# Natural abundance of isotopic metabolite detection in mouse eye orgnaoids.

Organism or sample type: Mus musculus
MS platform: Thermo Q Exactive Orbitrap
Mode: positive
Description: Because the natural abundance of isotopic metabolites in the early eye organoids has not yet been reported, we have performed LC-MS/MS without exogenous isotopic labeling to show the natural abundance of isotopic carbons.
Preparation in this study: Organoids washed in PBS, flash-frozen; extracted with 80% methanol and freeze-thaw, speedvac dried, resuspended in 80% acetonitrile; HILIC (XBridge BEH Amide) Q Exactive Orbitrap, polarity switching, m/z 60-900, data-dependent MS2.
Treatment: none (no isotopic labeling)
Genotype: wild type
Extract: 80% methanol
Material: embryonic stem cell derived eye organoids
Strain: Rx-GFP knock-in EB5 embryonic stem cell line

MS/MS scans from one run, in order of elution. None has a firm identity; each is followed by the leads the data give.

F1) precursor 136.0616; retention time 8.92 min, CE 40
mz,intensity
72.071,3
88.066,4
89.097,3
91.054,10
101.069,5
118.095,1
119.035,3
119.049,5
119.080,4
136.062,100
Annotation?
Ion formula probably C5H6N5+. The call may need more than this one scan.

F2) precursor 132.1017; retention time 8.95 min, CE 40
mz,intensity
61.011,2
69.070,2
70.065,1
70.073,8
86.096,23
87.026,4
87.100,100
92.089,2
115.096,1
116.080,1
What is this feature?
Ion formula C6H14NO2+; adduct and structure open. Some main peaks are unassigned, so the spectrum may be mixed.

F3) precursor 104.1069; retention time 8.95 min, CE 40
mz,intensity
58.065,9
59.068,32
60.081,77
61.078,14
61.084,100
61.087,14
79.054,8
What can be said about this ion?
Ion formula C5H14NO+; adduct and structure open. Some main peaks are unassigned, so the spectrum may be mixed.

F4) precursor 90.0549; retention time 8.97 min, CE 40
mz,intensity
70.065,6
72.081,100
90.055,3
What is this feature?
Ion formula C3H8NO2+; adduct and structure open. Some main peaks are unassigned, so the spectrum may be mixed.

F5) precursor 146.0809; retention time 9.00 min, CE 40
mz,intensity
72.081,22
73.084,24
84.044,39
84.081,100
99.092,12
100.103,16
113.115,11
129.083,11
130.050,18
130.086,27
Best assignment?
Likely formula C6H11NO3 ([M+H]+, ion C6H12NO3+). The spectrum may be mixed.
Peak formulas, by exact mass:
72.081 = C4H10N+ (C2H2O3 lost)
84.044 = C4H6NO+ (C2H6O2 lost)
84.081 = C5H10N+ (CH2O3 lost)
130.050 = C5H8NO3+ (CH4 lost)

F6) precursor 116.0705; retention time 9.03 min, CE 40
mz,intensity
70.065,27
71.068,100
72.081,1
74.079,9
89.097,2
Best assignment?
Likely formula C5H9NO2 ([M+H]+, ion C5H10NO2+). Some main peaks are unassigned, so the spectrum may be mixed.

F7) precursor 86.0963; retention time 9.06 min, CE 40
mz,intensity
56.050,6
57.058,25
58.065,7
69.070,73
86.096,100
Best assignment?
Likely formula C5H11N ([M+H]+, ion C5H12N+).
Peak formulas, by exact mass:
56.050 = C3H6N+ (C2H6 lost)
58.065 = C3H8N+ (C2H4 lost)
69.070 = C5H9+ (NH3 lost)
86.096 = C5H12N+ precursor

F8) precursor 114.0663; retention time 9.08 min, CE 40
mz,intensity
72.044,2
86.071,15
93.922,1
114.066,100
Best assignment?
Likely formula C4H7N3O ([M+H]+, ion C4H8N3O+).
Chance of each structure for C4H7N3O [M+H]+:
Creatinine, CN1CC(=O)NC1=N, p=0.27
none of these, p=0.73
Peak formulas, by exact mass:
72.044 = C3H6NO+ (CH2N2 lost)
86.071 = C3H8N3+ (CO lost)
114.066 = C4H8N3O+ precursor

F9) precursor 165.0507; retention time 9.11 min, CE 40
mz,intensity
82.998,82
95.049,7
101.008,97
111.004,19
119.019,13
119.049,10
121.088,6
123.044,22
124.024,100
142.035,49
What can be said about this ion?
Probably not a sample metabolite as such: magnesium adduct ion, MgC6H9N2O2+.

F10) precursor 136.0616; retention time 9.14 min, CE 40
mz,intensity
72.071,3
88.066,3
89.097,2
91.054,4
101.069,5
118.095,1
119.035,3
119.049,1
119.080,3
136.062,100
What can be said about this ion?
Ion formula probably C5H6N5+. The call may need more than this one scan.

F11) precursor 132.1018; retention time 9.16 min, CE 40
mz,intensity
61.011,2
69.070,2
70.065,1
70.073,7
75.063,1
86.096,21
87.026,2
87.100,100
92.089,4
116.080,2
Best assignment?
Ion formula C6H14NO2+; adduct and structure open. Some main peaks are unassigned, so the spectrum may be mixed.

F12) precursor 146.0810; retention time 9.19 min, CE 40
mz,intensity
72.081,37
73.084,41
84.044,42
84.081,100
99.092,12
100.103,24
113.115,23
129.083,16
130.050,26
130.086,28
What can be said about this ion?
Likely formula C6H11NO3 ([M+H]+, ion C6H12NO3+). A better scan would help confirm this. The spectrum may be mixed.
Peak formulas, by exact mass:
72.081 = C4H10N+ (C2H2O3 lost)
84.044 = C4H6NO+ (C2H6O2 lost)
84.081 = C5H10N+ (CH2O3 lost)
130.050 = C5H8NO3+ (CH4 lost)

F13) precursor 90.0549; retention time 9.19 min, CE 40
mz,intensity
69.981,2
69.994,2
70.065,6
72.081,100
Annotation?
Ion formula C3H8NO2+; adduct and structure open. Some main peaks are unassigned, so the spectrum may be mixed.

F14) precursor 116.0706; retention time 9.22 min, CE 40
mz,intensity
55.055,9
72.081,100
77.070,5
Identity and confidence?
Likely formula C5H9NO2 ([M+H]+, ion C5H10NO2+).
Peak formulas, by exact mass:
55.055 = C4H7+ (CH3NO2 lost)
72.081 = C4H10N+ (CO2 lost)

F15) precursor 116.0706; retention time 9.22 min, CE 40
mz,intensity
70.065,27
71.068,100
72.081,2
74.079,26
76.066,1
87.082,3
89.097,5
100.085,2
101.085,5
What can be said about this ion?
Likely formula C5H9NO2 ([M+H]+, ion C5H10NO2+). Some main peaks are unassigned, so the spectrum may be mixed.

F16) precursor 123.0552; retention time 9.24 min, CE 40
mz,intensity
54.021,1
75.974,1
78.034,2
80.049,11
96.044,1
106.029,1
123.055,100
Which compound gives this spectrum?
[M+H]+ of C6H6N2O; best candidate, uncertain: Nicotinamide, NC(=O)c1cccnc1. Class: Pyridines and derivatives.
Chance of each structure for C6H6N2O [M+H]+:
Nicotinamide, NC(=O)c1cccnc1, p=0.61
none of these, p=0.39
Peak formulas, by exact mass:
78.034 = C5H4N+ (CH3NO lost)
80.049 = C5H6N+ (HNCO lost)
96.044 = C5H6NO+ (HCN lost)
106.029 = C6H4NO+ (NH3 lost)
123.055 = C6H7N2O+ precursor

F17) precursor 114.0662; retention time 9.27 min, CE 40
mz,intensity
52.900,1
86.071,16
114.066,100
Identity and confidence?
Likely formula C4H7N3O ([M+H]+, ion C4H8N3O+). A better scan would help confirm this.
Chance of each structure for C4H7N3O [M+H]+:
Creatinine, Cn1cc(O)nc1N, p=0.20
none of these, p=0.80
Peak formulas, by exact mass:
86.071 = C3H8N3+ (CO lost)
114.066 = C4H8N3O+ precursor

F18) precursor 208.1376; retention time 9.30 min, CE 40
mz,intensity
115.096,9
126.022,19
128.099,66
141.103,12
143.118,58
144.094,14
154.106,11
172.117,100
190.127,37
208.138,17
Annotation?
Mass differences fit H2O to 190.127, 2 H2O to 172.117, 3 H2O to 154.106.

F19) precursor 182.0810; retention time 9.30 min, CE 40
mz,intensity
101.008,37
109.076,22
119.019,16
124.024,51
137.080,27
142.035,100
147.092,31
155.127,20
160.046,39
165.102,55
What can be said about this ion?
Ion formula C9H12NO3+; adduct and structure open. A better scan would help confirm this. Some main peaks are unassigned, so the spectrum may be mixed.

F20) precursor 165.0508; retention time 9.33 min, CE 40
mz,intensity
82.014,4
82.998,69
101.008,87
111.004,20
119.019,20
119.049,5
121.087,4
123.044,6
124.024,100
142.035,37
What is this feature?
Probably not a sample metabolite as such: magnesium adduct ion, MgC6H9N2O2+.

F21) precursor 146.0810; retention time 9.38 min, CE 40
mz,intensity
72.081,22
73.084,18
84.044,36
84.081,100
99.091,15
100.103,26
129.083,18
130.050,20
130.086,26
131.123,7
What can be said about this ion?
Likely formula C6H11NO3 ([M+H]+, ion C6H12NO3+).
Peak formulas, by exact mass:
72.081 = C4H10N+ (C2H2O3 lost)
84.044 = C4H6NO+ (C2H6O2 lost)
84.081 = C5H10N+ (CH2O3 lost)
130.050 = C5H8NO3+ (CH4 lost)

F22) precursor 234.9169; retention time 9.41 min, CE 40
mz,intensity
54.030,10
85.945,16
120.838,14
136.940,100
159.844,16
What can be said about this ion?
Likely inorganic or metal-containing ion.

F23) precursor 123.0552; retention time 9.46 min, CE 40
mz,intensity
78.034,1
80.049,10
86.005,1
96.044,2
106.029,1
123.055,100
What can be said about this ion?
[M+H]+ of C6H6N2O; best candidate, uncertain: Nicotinamide, NC(=O)c1cccnc1. Class: Pyridines and derivatives.
Chance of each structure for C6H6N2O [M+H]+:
Nicotinamide, NC(=O)c1cccnc1, p=0.61
none of these, p=0.39
Peak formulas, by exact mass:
78.034 = C5H4N+ (CH3NO lost)
80.049 = C5H6N+ (HNCO lost)
96.044 = C5H6NO+ (HCN lost)
106.029 = C6H4NO+ (NH3 lost)
123.055 = C6H7N2O+ precursor

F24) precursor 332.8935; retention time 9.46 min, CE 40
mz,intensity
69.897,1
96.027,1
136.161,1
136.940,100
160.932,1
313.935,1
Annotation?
Likely inorganic or metal-containing ion.

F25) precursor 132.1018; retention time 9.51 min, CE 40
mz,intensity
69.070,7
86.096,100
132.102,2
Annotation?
[M+H]+ of C6H13NO2; a weak lead is Isoleucine, CCC(C)C(N)C(=O)O or something close to it. Class: Carboxylic acids and derivatives.
Chance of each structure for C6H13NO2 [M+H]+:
Isoleucine, CCC(C)C(N)C(=O)O, p=0.53
Leucine, CC(C)CC(N)C(=O)O, p=0.09
Norleucine, CCCCC(N)C(=O)O, p=0.03
none of these, p=0.35
Peak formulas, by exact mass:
69.070 = C5H9+ (CH5NO2 lost)
86.096 = C5H12N+ (CH2O2 lost)
132.102 = C6H14NO2+ precursor

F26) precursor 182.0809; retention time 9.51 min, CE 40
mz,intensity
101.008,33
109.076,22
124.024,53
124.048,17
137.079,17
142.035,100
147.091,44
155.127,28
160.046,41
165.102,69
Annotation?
By mass alone: 147.091 C9H11N2+, 109.076 C6H9N2+.

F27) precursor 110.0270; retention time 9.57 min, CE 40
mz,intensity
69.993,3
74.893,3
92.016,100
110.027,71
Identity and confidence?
Likely Hypotaurine, NCCS(=O)O or a close isomer (C2H7NO2S, [M+H]+).
Chance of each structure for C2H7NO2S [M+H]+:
Hypotaurine, NCCS(=O)O, p=0.49
C=S(=O)(O)NC, p=0.05
none of these, p=0.46
Peak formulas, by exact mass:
92.016 = C2H6NOS+ (H2O lost)
110.027 = C2H8NO2S+ precursor

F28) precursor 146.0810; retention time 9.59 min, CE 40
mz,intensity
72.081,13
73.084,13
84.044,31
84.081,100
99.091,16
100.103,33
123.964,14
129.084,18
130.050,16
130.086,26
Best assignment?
Likely formula C6H11NO3 ([M+H]+, ion C6H12NO3+).
Peak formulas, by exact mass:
72.081 = C4H10N+ (C2H2O3 lost)
84.044 = C4H6NO+ (C2H6O2 lost)
84.081 = C5H10N+ (CH2O3 lost)
130.050 = C5H8NO3+ (CH4 lost)

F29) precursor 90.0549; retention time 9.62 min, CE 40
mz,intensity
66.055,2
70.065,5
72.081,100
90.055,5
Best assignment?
Ion formula C3H8NO2+; adduct and structure open. Some main peaks are unassigned, so the spectrum may be mixed.

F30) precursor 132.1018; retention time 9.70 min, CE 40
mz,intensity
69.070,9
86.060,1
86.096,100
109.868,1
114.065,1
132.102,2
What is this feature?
[M+H]+ of C6H13NO2; a weak lead is Isoleucine, CCC(C)C(N)C(=O)O or something close to it. Class: Carboxylic acids and derivatives.
Chance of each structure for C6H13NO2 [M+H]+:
Isoleucine, CCC(C)C(N)C(=O)O, p=0.53
Leucine, CC(C)CC(N)C(=O)O, p=0.09
Norleucine, CCCCC(N)C(=O)O, p=0.03
none of these, p=0.35
Peak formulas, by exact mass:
69.070 = C5H9+ (CH5NO2 lost)
86.096 = C5H12N+ (CH2O2 lost)
132.102 = C6H14NO2+ precursor
